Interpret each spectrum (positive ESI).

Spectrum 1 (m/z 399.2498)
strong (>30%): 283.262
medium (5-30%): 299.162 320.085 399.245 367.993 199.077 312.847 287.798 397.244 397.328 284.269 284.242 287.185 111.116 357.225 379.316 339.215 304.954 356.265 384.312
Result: Ion formula C18H40O7P+; adduct and structure open. A better scan would help confirm this. Much of the strong signal is not assigned to this ion. Eluted at 4.6 min.

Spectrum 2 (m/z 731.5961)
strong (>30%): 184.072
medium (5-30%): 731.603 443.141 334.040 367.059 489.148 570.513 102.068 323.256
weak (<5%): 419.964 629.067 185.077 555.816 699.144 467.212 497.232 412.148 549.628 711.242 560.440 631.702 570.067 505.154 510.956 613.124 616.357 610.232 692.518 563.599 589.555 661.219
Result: A weak lead: SM 36:2;O2, C41H81N2O6P, [M+H]+. What was isolated is the M+2 isotope of that ion. Eluted at 4.9 min.

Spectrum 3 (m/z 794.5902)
strong (>30%): 184.073
medium (5-30%): 794.592 782.568 461.701 792.583 623.348 673.343 603.538 661.158 740.358 455.305 [C24H49KO3P+] 455.770 790.453 591.529 679.215 749.510 784.515
weak (<5%): 457.223 735.528 750.501 762.747 205.073 731.494 746.200 382.020 457.359 611.022 495.119 789.563 760.568 426.849 610.084 659.440 773.229 611.533 752.961
Result: Ion formula probably C44H86KNO6P+. Another ion of the same compound would help confirm this. Eluted at 5.3 min.

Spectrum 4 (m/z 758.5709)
strong (>30%): 184.072 [C5H15NO4P+]
medium (5-30%): 185.075
weak (<5%): 758.569 [C42H81NO8P+ precursor] 124.998
Result: A weak lead: PC 34:2, C42H80NO8P, [M+H]+. Eluted at 6.1 min.

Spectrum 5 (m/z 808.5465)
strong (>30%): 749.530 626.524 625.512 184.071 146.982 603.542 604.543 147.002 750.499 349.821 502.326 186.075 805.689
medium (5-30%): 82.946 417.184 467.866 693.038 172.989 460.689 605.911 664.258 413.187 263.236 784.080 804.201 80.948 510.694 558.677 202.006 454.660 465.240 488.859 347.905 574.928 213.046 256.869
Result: Ion formula probably C45H79NO9P+. Eluted at 7.2 min.

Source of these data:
Organism or sample type: Homo sapiens
Mass spectrometer: maXis
Dataset: DrugMetabolism
